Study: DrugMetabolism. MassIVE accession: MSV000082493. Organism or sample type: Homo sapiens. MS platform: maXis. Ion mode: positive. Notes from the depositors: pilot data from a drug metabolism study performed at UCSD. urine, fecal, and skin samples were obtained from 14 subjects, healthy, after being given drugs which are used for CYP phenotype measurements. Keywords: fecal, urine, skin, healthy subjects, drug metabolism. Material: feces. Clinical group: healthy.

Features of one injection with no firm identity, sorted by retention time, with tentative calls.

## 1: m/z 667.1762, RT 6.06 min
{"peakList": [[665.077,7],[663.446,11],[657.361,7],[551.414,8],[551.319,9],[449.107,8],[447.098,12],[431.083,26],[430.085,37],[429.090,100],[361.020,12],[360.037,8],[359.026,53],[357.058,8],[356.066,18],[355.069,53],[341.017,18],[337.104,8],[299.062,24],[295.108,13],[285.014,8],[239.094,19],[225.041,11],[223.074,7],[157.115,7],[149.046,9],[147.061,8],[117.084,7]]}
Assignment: Reads as siloxane background ion. Estimated probability 0.95.

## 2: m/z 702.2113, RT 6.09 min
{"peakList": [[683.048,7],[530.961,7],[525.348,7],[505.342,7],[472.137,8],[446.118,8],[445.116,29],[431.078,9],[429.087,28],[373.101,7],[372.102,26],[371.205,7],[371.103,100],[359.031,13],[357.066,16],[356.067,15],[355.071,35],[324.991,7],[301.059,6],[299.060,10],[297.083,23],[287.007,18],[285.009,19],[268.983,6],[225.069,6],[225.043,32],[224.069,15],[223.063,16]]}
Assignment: Reads as siloxane background ion. This scan alone may not settle the call. Estimated probability 0.93.

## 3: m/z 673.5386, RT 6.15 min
{"peakList": [[673.532,11,"C42H73O6+ precursor"],[656.532,8],[655.527,15,"C42H71O5+"],[638.524,13],[637.528,14],[614.308,5],[587.501,5,"C38H67O4+"],[514.868,6],[397.266,6],[375.266,5],[374.275,23],[373.274,48,"C24H37O3+"],[366.139,9],[357.278,16,"C24H37O2+"],[356.270,32],[355.263,100,"C24H35O2+"],[338.257,10],[337.253,21,"C24H33O+"],[311.064,6],[310.255,8],[309.256,12,"C23H33+"],[283.264,9,"C18H35O2+"],[253.180,6,"C15H25O3+"],[215.150,7],[175.129,12],[161.095,6,"C11H13O+"],[157.117,8],[108.085,10]]}
Assignment: Likely formula C42H72O6 ([M+H]+, ion C42H73O6+). Estimated probability 0.90.

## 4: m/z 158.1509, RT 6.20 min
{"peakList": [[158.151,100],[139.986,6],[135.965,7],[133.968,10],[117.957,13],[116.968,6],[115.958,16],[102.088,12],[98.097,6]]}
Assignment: Reads as inorganic or metal-containing ion. This scan alone may not settle the call. Estimated probability 0.73.

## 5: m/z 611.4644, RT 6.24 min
{"peakList": [[609.417,12],[609.319,8],[608.507,6],[594.292,6],[569.196,7],[559.188,8],[556.786,10],[473.258,6],[457.215,7],[441.198,11],[433.015,6],[425.364,5],[424.360,33],[423.357,100,"C30H47O+"],[423.311,5,"C25H43O5+"],[422.154,5],[405.342,6],[337.109,7],[325.138,6],[308.186,5],[285.208,7,"C16H29O4+"],[280.202,9],[266.966,8],[244.212,6],[241.071,6],[236.107,6],[205.209,7],[145.095,10]]}
Assignment: Likely formula C39H62O5 ([M+H]+, ion C39H63O5+). This scan alone may not settle the call. Estimated probability 0.81.

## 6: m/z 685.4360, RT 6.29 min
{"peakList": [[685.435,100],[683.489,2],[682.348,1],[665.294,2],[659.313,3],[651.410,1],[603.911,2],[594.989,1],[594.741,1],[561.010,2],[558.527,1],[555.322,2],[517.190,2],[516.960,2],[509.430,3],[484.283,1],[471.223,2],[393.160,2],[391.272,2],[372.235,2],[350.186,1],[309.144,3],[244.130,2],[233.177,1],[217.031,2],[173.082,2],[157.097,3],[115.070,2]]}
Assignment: The ion is C42H63NaO4P+. Another ion of the same compound would help confirm this.

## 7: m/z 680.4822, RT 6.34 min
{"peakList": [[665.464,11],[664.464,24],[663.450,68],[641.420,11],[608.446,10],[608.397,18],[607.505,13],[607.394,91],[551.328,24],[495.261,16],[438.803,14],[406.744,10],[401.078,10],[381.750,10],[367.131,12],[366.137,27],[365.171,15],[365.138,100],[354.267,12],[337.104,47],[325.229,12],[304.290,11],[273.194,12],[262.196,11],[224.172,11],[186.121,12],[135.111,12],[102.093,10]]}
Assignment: Best ion formula, uncertain: C42H67NO4P+. This scan alone may not settle the call.

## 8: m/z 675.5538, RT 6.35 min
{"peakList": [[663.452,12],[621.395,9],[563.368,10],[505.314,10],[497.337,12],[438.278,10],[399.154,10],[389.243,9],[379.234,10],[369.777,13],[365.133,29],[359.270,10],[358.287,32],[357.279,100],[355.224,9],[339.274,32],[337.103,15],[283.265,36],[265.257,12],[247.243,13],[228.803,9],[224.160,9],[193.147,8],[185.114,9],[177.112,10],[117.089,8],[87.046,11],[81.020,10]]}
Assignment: Best ion formula, uncertain: C42H75O6+.

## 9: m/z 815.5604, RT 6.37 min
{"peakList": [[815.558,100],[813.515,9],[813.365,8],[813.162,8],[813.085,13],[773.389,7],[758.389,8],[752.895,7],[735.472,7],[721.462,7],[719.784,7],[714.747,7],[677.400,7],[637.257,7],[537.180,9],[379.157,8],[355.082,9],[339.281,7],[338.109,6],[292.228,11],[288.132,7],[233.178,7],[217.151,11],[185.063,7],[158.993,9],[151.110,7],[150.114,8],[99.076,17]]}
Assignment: Best ion formula, uncertain: C46H81NaO8P+. Another ion of the same compound would help confirm this.

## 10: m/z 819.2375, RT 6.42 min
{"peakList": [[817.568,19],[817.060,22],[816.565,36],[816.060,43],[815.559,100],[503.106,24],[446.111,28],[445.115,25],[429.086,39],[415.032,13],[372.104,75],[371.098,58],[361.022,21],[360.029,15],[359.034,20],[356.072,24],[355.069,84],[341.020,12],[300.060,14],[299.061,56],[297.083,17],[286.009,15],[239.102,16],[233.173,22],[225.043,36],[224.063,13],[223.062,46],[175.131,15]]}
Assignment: Reads as siloxane background ion. This scan alone may not settle the call. Estimated probability 0.93.

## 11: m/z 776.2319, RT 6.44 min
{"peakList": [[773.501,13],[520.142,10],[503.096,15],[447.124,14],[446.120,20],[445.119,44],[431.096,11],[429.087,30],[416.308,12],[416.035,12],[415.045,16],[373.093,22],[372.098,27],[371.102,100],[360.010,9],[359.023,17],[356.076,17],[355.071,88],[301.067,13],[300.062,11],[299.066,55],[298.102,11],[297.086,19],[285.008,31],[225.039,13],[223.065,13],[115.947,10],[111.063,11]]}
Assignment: Reads as siloxane background ion. This scan alone may not settle the call. Estimated probability 0.93.

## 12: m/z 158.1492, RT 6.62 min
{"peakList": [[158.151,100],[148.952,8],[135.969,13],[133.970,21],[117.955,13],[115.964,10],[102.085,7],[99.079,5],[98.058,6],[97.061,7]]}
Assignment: Reads as inorganic or metal-containing ion. This scan alone may not settle the call. Estimated probability 0.76.

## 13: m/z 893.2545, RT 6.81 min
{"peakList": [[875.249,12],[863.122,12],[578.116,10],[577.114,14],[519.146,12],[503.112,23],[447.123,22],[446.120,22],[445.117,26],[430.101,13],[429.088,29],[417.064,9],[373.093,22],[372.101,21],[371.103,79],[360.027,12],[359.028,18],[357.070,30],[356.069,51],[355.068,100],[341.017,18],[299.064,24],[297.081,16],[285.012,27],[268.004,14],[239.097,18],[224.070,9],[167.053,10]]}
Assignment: Reads as siloxane background ion. This scan alone may not settle the call. Estimated probability 0.93.

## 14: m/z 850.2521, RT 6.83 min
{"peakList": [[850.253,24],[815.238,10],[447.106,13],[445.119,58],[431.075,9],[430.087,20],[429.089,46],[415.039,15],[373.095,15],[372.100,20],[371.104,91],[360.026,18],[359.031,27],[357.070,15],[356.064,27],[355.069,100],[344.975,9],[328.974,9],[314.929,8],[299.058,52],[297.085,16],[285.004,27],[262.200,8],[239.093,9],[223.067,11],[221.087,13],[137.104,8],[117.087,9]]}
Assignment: Reads as siloxane background ion. This scan alone may not settle the call. Estimated probability 0.93.

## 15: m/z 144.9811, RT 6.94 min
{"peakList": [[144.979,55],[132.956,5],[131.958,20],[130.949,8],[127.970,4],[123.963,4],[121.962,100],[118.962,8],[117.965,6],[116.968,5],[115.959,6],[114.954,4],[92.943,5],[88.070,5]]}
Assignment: Reads as inorganic or metal-containing ion. Estimated probability 0.80.

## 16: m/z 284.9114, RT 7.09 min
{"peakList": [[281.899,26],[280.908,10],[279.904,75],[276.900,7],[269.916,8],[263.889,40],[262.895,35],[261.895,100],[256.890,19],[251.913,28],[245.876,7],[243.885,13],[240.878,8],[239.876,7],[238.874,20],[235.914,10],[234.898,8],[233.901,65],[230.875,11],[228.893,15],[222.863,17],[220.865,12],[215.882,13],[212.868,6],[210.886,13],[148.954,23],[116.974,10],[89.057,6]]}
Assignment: Reads as inorganic or metal-containing ion. Estimated probability 0.80.

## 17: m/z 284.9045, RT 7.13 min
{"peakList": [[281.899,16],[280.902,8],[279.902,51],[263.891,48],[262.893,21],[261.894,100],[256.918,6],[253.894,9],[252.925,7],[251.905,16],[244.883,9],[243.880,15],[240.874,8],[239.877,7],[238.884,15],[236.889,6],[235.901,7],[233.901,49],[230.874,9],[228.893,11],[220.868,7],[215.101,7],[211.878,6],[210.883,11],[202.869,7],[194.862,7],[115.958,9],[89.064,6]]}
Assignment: Reads as inorganic or metal-containing ion. Estimated probability 0.80.

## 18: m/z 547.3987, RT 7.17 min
{"peakList": [[534.432,3],[525.458,6],[525.002,3],[521.449,3],[505.019,4],[489.832,4],[473.001,3],[453.216,4],[435.279,9],[380.186,4],[353.999,4],[329.048,4],[324.147,8],[323.149,48,"C17H23O6+"],[323.089,4],[306.193,4],[306.143,35],[305.138,100,"C17H21O5+"],[249.070,3],[237.115,3],[234.043,3],[202.143,5],[193.005,8],[163.069,4],[157.001,3],[137.131,4],[133.968,3],[113.130,19,"C8H17+"]]}
Assignment: Likely formula C33H54O6 ([M+H]+, ion C33H55O6+). Class: Benzene and substituted derivatives. Estimated probability 0.89.
Chance of each structure for C33H54O6 [M+H]+: 34% Tris(2-ethylhexyl)trimellitate, CCCCC(CC)COC(=O)c1ccc(C(=O)OCC(CC)CCCC)c(C(=O)OCC(CC)CCCC)c1; 17% trioctyl benzene-1,2,4-tricarboxylate, CCCCCCCCOC(=O)c1ccc(C(=O)OCCCCCCCC)c(C(=O)OCCCCCCCC)c1; 10% tris(2-methylheptyl) benzene-1,2,4-tricarboxylate, CCCCCC(C)COC(=O)c1ccc(C(=O)OCC(C)CCCCC)c(C(=O)OCC(C)CCCCC)c1; 3% trioctan-2-yl benzene-1,2,4-tricarboxylate, CCCCCCC(C)OC(=O)c1ccc(C(=O)OC(C)CCCCCC)c(C(=O)OC(C)CCCCCC)c1; 36% not listed

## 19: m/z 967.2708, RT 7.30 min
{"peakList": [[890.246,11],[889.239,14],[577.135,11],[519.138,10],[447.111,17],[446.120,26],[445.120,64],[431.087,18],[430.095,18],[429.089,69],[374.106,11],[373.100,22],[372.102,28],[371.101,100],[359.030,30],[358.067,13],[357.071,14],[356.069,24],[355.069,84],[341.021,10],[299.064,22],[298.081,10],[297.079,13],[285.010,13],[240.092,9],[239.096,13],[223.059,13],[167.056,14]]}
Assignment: Reads as siloxane background ion. Estimated probability 0.95.
